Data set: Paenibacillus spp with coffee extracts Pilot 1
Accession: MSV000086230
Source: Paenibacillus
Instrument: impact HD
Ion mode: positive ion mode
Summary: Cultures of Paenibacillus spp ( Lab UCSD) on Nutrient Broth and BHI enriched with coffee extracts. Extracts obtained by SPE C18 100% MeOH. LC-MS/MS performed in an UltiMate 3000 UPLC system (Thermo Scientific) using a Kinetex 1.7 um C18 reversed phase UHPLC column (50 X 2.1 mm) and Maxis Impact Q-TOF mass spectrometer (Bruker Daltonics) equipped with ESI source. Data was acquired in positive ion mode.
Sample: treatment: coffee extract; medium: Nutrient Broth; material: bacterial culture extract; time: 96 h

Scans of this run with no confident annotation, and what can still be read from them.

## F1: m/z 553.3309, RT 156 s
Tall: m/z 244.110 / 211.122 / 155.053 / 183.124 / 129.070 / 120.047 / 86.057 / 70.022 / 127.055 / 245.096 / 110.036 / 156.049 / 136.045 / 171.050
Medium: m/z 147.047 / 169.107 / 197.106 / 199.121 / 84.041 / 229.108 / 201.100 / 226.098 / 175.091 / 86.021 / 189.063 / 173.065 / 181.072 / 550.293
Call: Fragments with one fitting formula: 127.055 C10H7+.

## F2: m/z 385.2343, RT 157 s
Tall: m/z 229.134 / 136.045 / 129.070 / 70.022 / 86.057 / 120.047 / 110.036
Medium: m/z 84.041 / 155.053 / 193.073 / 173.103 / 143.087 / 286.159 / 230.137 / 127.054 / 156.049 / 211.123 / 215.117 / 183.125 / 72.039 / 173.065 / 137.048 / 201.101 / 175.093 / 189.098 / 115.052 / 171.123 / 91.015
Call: Fragments with one fitting formula: 173.103 C6H13N4O2+, 127.054 C10H7+.

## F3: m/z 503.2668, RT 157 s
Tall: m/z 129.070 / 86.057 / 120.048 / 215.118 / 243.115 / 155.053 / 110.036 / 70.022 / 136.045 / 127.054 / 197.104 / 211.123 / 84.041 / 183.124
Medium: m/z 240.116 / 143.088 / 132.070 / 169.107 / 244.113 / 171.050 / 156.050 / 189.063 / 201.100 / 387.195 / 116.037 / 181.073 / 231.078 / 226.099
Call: Fragments with one fitting formula: 127.054 C10H7+.

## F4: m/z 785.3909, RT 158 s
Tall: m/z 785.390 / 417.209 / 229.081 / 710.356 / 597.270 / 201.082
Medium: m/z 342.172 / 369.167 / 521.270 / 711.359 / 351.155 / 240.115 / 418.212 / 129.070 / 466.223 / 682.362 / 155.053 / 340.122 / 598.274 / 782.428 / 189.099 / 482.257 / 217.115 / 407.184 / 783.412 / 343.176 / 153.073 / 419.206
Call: Precursor loses C2H5NO2 to 710.356.

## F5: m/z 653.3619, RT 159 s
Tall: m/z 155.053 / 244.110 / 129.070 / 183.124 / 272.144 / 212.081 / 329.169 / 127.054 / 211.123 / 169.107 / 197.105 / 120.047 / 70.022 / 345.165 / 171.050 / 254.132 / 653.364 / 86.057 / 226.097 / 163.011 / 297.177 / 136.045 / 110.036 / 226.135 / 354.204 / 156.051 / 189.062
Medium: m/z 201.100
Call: Fragments with one fitting formula: 127.054 C10H7+.

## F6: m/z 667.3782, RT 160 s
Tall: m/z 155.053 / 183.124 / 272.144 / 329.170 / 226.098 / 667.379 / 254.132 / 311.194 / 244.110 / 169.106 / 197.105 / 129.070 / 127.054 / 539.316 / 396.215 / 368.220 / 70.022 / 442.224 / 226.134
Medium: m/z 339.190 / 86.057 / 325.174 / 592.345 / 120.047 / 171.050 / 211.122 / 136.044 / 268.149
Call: Precursor loses C2H5NO2 to 592.345. Fragments with one fitting formula: 127.054 C10H7+.

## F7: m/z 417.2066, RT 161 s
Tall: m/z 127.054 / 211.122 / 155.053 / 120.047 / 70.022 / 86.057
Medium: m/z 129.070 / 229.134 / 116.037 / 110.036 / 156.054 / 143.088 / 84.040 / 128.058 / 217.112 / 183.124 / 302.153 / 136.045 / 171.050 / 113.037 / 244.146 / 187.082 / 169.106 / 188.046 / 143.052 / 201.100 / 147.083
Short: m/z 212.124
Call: Fragments with one fitting formula: 127.054 C10H7+.

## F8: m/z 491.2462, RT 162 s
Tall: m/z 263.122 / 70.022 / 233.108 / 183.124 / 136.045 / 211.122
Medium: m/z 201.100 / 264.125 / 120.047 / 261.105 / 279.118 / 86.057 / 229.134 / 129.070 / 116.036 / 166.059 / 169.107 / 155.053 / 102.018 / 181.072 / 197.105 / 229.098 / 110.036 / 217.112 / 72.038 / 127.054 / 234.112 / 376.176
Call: Fragments with one fitting formula: 127.054 C10H7+, 102.018 C3H4NO3+.
